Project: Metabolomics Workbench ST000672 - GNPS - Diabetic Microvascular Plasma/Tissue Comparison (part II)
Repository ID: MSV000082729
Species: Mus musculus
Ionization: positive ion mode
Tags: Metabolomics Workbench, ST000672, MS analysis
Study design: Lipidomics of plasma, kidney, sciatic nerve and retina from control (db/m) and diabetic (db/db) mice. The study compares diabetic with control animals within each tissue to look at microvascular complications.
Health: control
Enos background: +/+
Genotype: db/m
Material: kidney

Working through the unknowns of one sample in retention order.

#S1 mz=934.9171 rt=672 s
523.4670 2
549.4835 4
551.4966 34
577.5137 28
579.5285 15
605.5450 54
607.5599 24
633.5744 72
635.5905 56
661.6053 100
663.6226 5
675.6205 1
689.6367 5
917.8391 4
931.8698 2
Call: Best ion formula, uncertain: C60H120NO5+.

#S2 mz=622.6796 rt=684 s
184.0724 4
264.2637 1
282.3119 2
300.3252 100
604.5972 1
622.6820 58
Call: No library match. Formula candidates: C42H88NO+ (score 0.50, explains 65%).

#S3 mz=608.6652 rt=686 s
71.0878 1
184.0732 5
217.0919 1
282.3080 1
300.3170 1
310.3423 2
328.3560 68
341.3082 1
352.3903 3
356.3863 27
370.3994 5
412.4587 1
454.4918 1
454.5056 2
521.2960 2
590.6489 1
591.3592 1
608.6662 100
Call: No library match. Formula candidates: C41H86NO+ (score 0.60, explains 44%). If C41H86NO+: peaks explained: 356.3863 C23H50NO+, 352.3903 C24H50N+, 328.3560 C21H46NO+.

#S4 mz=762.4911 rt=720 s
184.0722 53
185.0756 3
385.2694 3
577.5173 2
599.4969 2
621.4790 20
719.4563 9 C39H69NaO8P+
760.1520 2
762.4979 100 C41H74NNaO8P+ (precursor)
Call: Best ion formula, uncertain: C41H74NNaO8P+. Likely class: Glycerophospholipids. (p = 0.74)

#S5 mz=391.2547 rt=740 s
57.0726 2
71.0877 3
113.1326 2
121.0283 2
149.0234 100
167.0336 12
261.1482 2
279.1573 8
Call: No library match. Formula candidates: C22H35N2O4+ (score 0.23, explains 87%).

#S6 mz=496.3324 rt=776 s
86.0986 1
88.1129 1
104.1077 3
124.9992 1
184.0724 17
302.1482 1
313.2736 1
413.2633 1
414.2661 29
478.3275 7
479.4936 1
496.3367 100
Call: The ion is C24H51NO7P+.

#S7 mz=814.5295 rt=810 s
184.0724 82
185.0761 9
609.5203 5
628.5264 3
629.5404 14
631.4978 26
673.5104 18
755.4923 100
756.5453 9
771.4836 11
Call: Best ion formula, uncertain: C47H77NO8P+. (p = 0.59)

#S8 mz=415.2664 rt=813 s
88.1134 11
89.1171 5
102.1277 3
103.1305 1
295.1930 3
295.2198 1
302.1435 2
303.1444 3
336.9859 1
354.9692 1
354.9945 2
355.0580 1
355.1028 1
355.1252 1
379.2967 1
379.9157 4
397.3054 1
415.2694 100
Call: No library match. No confident formula. Fragments with one fitting formula: 102.1277 C6H16N+, 88.1134 C5H14N+.

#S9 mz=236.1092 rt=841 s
74.9314 6
98.9771 23
102.1292 9
107.0653 3
113.0630 5
115.9591 6
134.9877 3
158.0124 35
159.0652 100 C7H11O4+
176.0101 3
180.1139 4
194.0868 6
194.1238 10
201.1127 9
219.0879 5 C9H15O6+
219.1203 4
219.1316 3
236.1125 84 C9H18NO6+ (precursor)
Call: [M+NH4]+ of C9H14O6; probably triacetin, CC(=O)OCC(COC(C)=O)OC(C)=O or a near isomer. (p = 0.74).
Ranked candidates for C9H14O6 [M+NH4]+: triacetin, CC(=O)OCC(COC(C)=O)OC(C)=O: 0.36; other: 0.64

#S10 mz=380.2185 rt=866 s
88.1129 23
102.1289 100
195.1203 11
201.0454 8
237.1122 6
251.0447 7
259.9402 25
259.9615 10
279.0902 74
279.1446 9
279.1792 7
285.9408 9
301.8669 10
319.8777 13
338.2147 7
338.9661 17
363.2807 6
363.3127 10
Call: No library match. Formula candidates: C16H34N3O5S+ (score 0.18, explains 53%). Fragments with one fitting formula: 102.1289 C6H16N+, 88.1129 C5H14N+.

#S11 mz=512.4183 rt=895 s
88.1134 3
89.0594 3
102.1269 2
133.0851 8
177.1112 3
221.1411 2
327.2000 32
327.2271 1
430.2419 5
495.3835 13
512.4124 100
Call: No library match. No confident formula. Fragments with one fitting formula: 102.1269 C6H16N+, 89.0594 C4H9O2+, 88.1134 C5H14N+.

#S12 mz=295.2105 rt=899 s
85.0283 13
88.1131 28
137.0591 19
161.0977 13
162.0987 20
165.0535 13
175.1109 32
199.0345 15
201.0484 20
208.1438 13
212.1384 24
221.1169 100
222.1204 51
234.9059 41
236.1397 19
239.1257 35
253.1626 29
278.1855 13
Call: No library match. No confident formula. Mass differences fit NH3 to 278.1855, C3H9N to 236.1397. Fragments with one fitting formula: 88.1131 C5H14N+, 85.0283 C4H5O2+.

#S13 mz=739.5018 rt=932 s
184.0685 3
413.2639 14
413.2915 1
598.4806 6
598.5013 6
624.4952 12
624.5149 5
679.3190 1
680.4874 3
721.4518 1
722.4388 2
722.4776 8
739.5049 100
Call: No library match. Formula candidates: C38H72N2NaO10+ (score 0.30, explains 87%); C35H71N4O12+ (score 0.18, explains 87%); C40H71N2O10+ (score 0.17, explains 87%). Mass differences fit NH3 to 722.4776.

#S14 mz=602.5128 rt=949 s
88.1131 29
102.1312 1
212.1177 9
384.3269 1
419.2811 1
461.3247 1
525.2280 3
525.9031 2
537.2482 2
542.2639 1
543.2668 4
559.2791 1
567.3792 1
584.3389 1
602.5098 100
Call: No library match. Formula candidates: C38H68NO4+ (score 0.19, explains 41%). Fragments with one fitting formula: 88.1131 C5H14N+.

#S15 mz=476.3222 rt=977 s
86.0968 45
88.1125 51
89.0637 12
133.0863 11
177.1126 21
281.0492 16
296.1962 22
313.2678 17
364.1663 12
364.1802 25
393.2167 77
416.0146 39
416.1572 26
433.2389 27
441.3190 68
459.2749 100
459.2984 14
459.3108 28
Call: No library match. No confident formula. Mass differences fit NH3 to 459.2984. Fragments with one fitting formula: 88.1125 C5H14N+, 86.0968 C5H12N+. Possible markers: 86.0968 (leucine or isoleucine immonium).

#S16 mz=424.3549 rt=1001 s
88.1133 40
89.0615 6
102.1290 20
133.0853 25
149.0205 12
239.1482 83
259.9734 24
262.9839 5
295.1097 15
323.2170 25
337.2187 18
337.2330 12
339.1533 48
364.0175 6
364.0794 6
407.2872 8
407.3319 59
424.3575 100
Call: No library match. No confident formula. Mass differences fit NH3 to 407.3319. Fragments with one fitting formula: 102.1290 C6H16N+, 88.1133 C5H14N+.

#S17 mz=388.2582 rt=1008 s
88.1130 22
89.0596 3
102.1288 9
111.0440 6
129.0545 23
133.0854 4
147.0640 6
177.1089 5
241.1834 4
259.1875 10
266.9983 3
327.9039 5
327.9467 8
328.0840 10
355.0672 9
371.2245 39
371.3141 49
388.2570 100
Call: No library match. No confident formula. Fragments with one fitting formula: 102.1288 C6H16N+, 89.0596 C4H9O2+, 88.1130 C5H14N+.

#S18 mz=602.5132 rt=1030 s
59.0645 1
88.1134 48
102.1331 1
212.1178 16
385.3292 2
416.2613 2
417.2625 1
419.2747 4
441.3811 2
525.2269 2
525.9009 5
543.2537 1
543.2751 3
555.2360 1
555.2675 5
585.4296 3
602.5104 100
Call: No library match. Formula candidates: C38H68NO4+ (score 0.14, explains 44%). Fragments with one fitting formula: 88.1134 C5H14N+.

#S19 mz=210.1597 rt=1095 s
84.0455 3 C4H6NO+
85.0455 6
87.0436 6
109.0422 12
117.0907 5
126.0665 51 C5H8N3O+
127.9541 5
151.0533 3
151.0858 7 C8H11N2O+
151.1264 8
165.1298 4
168.0780 13
168.1126 39 C8H14N3O+
168.9807 4
175.0950 16
193.1081 13
193.1439 11
210.1595 100 C11H20N3O+ (precursor)
Call: Ion C11H20N3O+, likely [M+H]+ of C11H19N3O; structure open. (p = 0.78)

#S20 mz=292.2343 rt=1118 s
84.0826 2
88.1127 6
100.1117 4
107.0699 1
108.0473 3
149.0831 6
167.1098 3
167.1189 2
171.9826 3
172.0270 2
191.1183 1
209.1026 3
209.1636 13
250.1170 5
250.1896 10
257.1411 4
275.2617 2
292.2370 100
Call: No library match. Formula candidates: C17H30N3O+ (score 0.10, explains 48%). Mass differences fit C3H6 to 250.1896. Fragments with one fitting formula: 100.1117 C6H14N+, 88.1127 C5H14N+.

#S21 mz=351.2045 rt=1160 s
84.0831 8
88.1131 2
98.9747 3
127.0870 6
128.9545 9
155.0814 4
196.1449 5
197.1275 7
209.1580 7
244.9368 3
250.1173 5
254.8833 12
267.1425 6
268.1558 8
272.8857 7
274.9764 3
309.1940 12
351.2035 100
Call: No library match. No confident formula. Mass differences fit C2H2O to 309.1940. Fragments with one fitting formula: 88.1131 C5H14N+.
